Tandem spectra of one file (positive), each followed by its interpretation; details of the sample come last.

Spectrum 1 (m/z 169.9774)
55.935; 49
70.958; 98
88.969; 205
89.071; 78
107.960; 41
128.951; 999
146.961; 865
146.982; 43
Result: Reads as inorganic or metal-containing ion. Confidence 0.80. It comes off at 3.2 min.

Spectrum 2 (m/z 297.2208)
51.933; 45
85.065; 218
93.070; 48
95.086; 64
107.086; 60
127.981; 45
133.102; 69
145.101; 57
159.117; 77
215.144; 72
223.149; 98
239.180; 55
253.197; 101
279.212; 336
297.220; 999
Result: Ion formula probably C21H29O+. Confidence 0.78. It comes off at 3.3 min.
Structure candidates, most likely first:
CC(=O)C1=CCC2C3CC=C4C=CCCC4(C)C3CCC12C as [M+H]+, p=9%
16-Dehydropregnenolone, CC(=O)C1=CCC2C3CC=C4CC(O)CCC4(C)C3CCC12C as [M+H-H2O]+, p=7%
CC(=O)C1=CCC2C3=CC=C4CCCCC4(C)C3CCC12C as [M+H]+, p=7%
CC(=O)C1=CC=C2C3=CCC4CCCCC4(C)C3CCC12C as [M+H]+, p=6%
none of these, p=71%
Fragment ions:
m/z 297.220 C21H29O+ precursor
m/z 279.212 C21H27+ loss of H2O
m/z 239.180 C18H23+ loss of C3H6O
m/z 223.149 C17H19+ loss of C4H10O
m/z 215.144 C15H19O+ loss of C6H10
m/z 159.117 C12H15+
m/z 145.101 C11H13+
m/z 133.102 C10H13+
m/z 107.086 C8H11+
m/z 95.086 C7H11+
m/z 93.070 C7H9+
m/z 85.065 C5H9O+

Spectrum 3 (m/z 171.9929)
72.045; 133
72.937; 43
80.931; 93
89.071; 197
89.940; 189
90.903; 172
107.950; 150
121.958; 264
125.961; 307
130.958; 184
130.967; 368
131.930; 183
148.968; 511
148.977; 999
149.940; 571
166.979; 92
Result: Reads as inorganic or metal-containing ion. A better scan would help confirm this. Confidence 0.78. It comes off at 3.6 min.

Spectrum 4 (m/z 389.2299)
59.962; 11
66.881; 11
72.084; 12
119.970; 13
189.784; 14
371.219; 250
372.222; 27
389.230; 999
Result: Tentatively Arbaprostil, CCCCCC(C)(O)C=CC1C(O)CC(=O)C1CC=CCCCC(=O)O (C21H34O5, [M+Na]+). Class: Fatty Acyls. Confidence 0.55. It comes off at 3.3 min.
Structure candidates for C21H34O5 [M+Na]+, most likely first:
Arbaprostil, CCCCCC(C)(O)C=CC1C(O)CC(=O)C1CC=CCCCC(=O)O, p=55%
15(R)-15-methyl Prostaglandin D2, CCCCCC(C)(O)C=CC1C(=O)CC(O)C1CC=CCCCC(=O)O, p=8%
CCCCC(C)C(O)C=CC1C(O)CC(=O)C1CC=CCCCC(=O)O, p=5%
none of these, p=32%
Fragment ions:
m/z 389.230 C21H34NaO5+ precursor
m/z 371.219 C21H32NaO4+ loss of H2O

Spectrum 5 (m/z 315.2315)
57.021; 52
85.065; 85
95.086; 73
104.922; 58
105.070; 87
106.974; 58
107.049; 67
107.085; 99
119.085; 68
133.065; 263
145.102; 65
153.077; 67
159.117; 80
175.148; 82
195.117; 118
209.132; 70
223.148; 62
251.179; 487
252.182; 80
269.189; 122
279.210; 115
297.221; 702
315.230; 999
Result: Ion formula C21H31O2+; adduct and structure open. A better scan would help confirm this. Confidence 0.96. It comes off at 3.7 min.
Fragment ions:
m/z 315.230 C21H31O2+ precursor
m/z 297.221 C21H29O+ loss of H2O
m/z 279.210 C21H27+ loss of 2 H2O
m/z 269.189 C19H25O+ loss of C2H6O
m/z 251.179 C19H23+ loss of C2H8O2
m/z 175.148 C13H19+
m/z 159.117 C12H15+
m/z 145.102 C11H13+
m/z 133.065 C9H9O+
m/z 119.085 C9H11+
m/z 107.085 C8H11+
m/z 107.049 C7H7O+
m/z 105.070 C8H9+
m/z 95.086 C7H11+
m/z 85.065 C5H9O+

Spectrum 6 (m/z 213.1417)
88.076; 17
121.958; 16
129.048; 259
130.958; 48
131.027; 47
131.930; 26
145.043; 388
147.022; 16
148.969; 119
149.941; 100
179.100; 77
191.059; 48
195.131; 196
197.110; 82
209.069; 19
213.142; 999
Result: Reads as inorganic or metal-containing ion. A better scan would help confirm this. Confidence 0.78. It comes off at 3.6 min.

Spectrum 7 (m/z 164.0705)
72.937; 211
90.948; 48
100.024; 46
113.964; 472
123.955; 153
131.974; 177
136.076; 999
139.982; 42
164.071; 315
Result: Ion formula C9H10NO2+; adduct and structure open. A better scan would help confirm this. It comes off at 3.5 min.

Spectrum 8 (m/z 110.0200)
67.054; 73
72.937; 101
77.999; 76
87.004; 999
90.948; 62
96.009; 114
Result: Reads as magnesium adduct ion (MgC2H4N3O+). A better scan would help confirm this. Confidence 0.90. It comes off at 4.0 min.

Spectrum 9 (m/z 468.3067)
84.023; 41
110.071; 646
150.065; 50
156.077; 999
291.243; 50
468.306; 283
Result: Ion formula probably C24H42N3O6+. Class: Carboxylic acids and derivatives. Confidence 0.89. It comes off at 3.6 min.
Structure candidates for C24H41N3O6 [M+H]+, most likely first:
CCCCCCCCC1OOC(CCCCCCCC(=O)NC(Cc2cnc[nH]2)C(=O)O)O1 (in silico), p=11%
none of these, p=89%
Fragment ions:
m/z 468.306 C24H42N3O6+ precursor
m/z 291.243 C18H31N2O+
m/z 156.077 C6H10N3O2+
m/z 150.065 C7H8N3O+
m/z 110.071 C5H8N3+

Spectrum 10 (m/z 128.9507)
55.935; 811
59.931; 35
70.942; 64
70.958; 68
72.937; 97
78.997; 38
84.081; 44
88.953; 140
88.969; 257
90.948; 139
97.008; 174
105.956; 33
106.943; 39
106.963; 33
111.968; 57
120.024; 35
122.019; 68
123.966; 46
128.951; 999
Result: Reads as inorganic or metal-containing ion. Confidence 0.80. It comes off at 3.3 min.

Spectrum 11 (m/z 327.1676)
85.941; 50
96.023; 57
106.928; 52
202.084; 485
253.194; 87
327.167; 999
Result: Ion C17H24N2NaO3+, likely [M+Na]+ of C17H24N2O3; structure open. Confidence 0.87. It comes off at 4.0 min.
Fragment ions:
m/z 327.167 C17H24N2NaO3+ precursor
m/z 202.084 C10H13NNaO2+

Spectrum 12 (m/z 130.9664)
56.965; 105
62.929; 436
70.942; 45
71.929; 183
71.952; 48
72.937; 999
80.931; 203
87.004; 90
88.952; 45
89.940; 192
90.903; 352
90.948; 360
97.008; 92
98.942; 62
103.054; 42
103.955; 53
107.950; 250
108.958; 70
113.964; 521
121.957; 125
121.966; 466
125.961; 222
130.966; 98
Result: Reads as inorganic or metal-containing ion. Confidence 0.80. It comes off at 3.2 min.

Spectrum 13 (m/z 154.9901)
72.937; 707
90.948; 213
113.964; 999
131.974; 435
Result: Reads as inorganic or metal-containing ion. Confidence 0.80. It comes off at 3.7 min.

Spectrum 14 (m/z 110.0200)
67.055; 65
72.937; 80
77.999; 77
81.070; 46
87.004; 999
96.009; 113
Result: Reads as magnesium adduct ion (MgC2H4N3O+). A better scan would help confirm this. Confidence 0.90. It comes off at 3.6 min.

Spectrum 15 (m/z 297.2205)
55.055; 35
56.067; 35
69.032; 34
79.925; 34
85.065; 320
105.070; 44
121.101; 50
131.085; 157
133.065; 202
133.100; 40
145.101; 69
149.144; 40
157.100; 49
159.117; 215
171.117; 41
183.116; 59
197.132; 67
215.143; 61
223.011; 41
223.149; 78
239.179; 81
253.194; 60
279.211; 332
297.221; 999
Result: Ion formula probably C21H29O+. Confidence 0.84. It comes off at 3.7 min.
Structure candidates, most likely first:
7-Dehydropregnenolone, CC(=O)C1CCC2C3=CC=C4CC(O)CCC4(C)C3CCC12C as [M+H-H2O]+, p=30%
CC(=O)C1CCC2C3=CC=C4C=CCCC4(C)C3CCC12C as [M+H]+, p=12%
CC(=O)C1CCC2C3=CC=C4CCCC(O)C4(C)C3CCC12C as [M+H-H2O]+, p=4%
none of these, p=54%
Fragment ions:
m/z 297.221 C21H29O+ precursor
m/z 279.211 C21H27+ loss of H2O
m/z 239.179 C18H23+ loss of C3H6O
m/z 215.143 C15H19O+ loss of C6H10
m/z 197.132 C15H17+
m/z 183.116 C14H15+
m/z 171.117 C13H15+
m/z 159.117 C12H15+
m/z 157.100 C12H13+
m/z 145.101 C11H13+
m/z 133.065 C9H9O+
m/z 131.085 C10H11+
m/z 121.101 C9H13+
m/z 105.070 C8H9+
m/z 85.065 C5H9O+
m/z 55.055 C4H7+

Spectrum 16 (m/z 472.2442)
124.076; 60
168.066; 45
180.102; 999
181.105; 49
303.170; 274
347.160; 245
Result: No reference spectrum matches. Tentative formulas, best first: C25H34N3O6+ 0.53. If right, neutral C25H33N3O6, [M+H]+. Under C25H34N3O6+: main product ions: 347.160 C18H23N2O5+, 303.170 C17H23N2O3+, 180.102 C10H14NO2+, 168.066 C8H10NO3+, 124.076 C7H10NO+. It comes off at 3.8 min.

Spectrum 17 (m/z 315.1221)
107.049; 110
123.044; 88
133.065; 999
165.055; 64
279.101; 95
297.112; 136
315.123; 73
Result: [M+H]+ of C18H18O5; a weak lead is 6-Hydroxyenterolactone, O=C1OCC(Cc2cccc(O)c2)C1Cc1cc(O)ccc1O or something close to it. Class: Furanoid lignans. Confidence 0.52. It comes off at 3.6 min.
Structure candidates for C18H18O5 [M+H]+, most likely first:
5-Hydroxyenterolactone, O=C1OCC(Cc2cccc(O)c2)C1Cc1cc(O)cc(O)c1, p=26%
4'-Hydroxyenterolactone, O=C1OCC(Cc2ccc(O)c(O)c2)C1Cc1cccc(O)c1, p=10%
4-Hydroxyenterolactone, O=C1OCC(Cc2cccc(O)c2)C1Cc1ccc(O)c(O)c1, p=8%
6'-Hydroxyenterolactone, O=C1OCC(Cc2cc(O)ccc2O)C1Cc1cccc(O)c1, p=4%
6-Hydroxyenterolactone, O=C1OCC(Cc2cccc(O)c2)C1Cc1cc(O)ccc1O, p=4%
none of these, p=48%
Fragment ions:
m/z 315.123 C18H19O5+ precursor
m/z 297.112 C18H17O4+ loss of H2O
m/z 279.101 C18H15O3+ loss of 2 H2O
m/z 165.055 C9H9O3+
m/z 133.065 C9H9O+
m/z 123.044 C7H7O2+
m/z 107.049 C7H7O+

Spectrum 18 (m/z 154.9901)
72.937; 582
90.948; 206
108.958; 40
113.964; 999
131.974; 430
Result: Reads as inorganic or metal-containing ion. Confidence 0.80. It comes off at 3.3 min.

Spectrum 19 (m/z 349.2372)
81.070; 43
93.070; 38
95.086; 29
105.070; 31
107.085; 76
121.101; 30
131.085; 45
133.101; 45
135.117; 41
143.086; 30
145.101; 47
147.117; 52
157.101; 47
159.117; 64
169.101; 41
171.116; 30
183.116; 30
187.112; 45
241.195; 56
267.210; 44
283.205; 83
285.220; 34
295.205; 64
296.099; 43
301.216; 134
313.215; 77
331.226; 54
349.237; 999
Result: Tentatively Alfadolone, CC12CC(=O)C3C(CCC4CC(O)CCC43C)C1CCC2C(=O)CO (C21H32O4, [M+H]+). Class: Steroids and steroid derivatives. Confidence 0.61. It comes off at 3.4 min.
Structure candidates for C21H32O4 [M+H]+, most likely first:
Alfadolone, CC12CC(=O)C3C(CCC4CC(O)CCC43C)C1CCC2C(=O)CO, p=61%
CC(=O)C1(O)CCC2C3CCC4CC(O)CCC4(C)C3C(=O)CC21C, p=7%
CC12CCCCC1CCC1C2C2CC3(C(O)O2)C(C(=O)CO)CCC13, p=5%
CC12CCC(O)CC1CCC1C2C(=O)CC2(C)C1CCC(=O)C2(C)O, p=4%
none of these, p=23%
Fragment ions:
m/z 349.237 C21H33O4+ precursor
m/z 331.226 C21H31O3+ loss of H2O
m/z 313.215 C21H29O2+ loss of 2 H2O
m/z 301.216 C20H29O2+ loss of CH4O2
m/z 295.205 C21H27O+ loss of 3 H2O
m/z 285.220 C20H29O+ loss of CH2O2 + H2O
m/z 283.205 C20H27O+ loss of CH6O3
m/z 267.210 C20H27+ loss of CH6O4
m/z 241.195 C18H25+
m/z 187.112 C13H15O+
m/z 183.116 C14H15+
m/z 171.116 C13H15+
m/z 169.101 C13H13+
m/z 159.117 C12H15+
m/z 157.101 C12H13+
m/z 147.117 C11H15+
m/z 145.101 C11H13+
m/z 143.086 C11H11+
m/z 135.117 C10H15+
m/z 133.101 C10H13+
m/z 131.085 C10H11+
m/z 121.101 C9H13+
m/z 107.085 C8H11+
m/z 105.070 C8H9+
m/z 95.086 C7H11+
m/z 93.070 C7H9+
m/z 81.070 C6H9+

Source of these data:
Organism: Rattus
MS platform: Q Exactive
Study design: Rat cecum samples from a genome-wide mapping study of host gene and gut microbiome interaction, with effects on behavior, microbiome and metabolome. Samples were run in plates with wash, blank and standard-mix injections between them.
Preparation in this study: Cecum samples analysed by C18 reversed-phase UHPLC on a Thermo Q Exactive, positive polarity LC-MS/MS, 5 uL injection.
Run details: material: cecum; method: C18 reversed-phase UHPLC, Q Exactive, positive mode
Dataset: SEED - Rat Cecum
